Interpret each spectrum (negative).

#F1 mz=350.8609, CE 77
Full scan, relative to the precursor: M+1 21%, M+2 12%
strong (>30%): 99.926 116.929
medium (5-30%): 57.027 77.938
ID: Reads as inorganic or metal-containing ion. This scan alone may not settle the call. (p = 0.78). Retention 16.5 min.

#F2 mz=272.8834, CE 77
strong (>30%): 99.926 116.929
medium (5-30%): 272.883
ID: Reads as inorganic or metal-containing ion. This scan alone may not settle the call. (p = 0.78). Retention 16.5 min.

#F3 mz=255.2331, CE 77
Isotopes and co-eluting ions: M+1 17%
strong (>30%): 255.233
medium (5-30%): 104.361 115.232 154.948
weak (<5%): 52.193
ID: Ion formula C16H31O2-; adduct and structure open. This scan alone may not settle the call. Retention 16.5 min.

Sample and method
Sample origin: Escherichia coli
Mass spectrometer: Thermo Orbitrap Exploris 240
Strain: clinical isolate
Dose: 4x MIC
Material: bacterial cell pellet
Time: 4 h
Data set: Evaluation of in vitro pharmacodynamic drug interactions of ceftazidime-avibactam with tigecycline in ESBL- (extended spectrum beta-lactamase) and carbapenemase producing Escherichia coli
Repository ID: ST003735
